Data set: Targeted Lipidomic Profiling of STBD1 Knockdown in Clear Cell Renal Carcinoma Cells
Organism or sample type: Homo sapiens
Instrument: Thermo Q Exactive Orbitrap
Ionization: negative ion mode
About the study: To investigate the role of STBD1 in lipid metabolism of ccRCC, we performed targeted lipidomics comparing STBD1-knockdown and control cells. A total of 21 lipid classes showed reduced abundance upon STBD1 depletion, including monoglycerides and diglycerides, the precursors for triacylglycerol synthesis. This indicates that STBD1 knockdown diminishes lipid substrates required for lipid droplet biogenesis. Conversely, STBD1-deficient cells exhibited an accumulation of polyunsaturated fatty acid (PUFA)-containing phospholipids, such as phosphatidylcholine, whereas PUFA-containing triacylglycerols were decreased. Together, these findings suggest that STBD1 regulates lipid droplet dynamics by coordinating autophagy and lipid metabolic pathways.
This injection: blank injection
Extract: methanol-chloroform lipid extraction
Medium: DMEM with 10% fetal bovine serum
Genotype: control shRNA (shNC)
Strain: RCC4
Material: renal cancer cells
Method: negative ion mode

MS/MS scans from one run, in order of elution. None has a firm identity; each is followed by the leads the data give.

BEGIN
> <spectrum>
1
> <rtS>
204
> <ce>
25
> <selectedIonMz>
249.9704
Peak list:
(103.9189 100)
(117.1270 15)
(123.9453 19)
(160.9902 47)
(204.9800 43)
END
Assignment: Reads as inorganic or metal-containing ion. The spectrum may be mixed.

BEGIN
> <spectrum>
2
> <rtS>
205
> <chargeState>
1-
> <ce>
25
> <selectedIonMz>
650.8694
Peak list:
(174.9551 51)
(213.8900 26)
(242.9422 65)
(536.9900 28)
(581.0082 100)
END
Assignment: Reads as inorganic or metal-containing ion.

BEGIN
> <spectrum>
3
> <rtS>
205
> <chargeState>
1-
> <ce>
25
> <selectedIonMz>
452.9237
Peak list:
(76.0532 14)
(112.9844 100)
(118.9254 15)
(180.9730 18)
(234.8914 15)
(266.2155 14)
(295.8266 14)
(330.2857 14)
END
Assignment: Reads as inorganic or metal-containing ion.

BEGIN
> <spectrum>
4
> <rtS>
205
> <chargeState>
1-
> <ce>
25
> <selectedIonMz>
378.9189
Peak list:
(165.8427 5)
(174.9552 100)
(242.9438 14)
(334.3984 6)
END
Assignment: Reads as inorganic or metal-containing ion.

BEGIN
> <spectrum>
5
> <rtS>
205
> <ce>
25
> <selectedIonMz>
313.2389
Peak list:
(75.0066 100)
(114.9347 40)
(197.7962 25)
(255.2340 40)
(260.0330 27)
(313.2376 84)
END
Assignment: Tentative composition C18H33O4-. Much of the strong signal is not assigned to this ion.

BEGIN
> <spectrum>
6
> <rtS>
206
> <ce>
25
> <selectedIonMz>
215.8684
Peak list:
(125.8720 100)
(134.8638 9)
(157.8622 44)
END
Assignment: Reads as inorganic or metal-containing ion. This scan alone may not settle the call.

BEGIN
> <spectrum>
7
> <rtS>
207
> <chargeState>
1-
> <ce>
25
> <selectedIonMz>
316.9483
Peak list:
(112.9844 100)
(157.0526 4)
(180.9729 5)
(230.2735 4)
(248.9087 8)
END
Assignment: Reads as inorganic or metal-containing ion.

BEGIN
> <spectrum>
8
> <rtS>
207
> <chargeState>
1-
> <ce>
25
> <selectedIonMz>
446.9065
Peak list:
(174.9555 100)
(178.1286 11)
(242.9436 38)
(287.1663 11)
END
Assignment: Reads as inorganic or metal-containing ion.
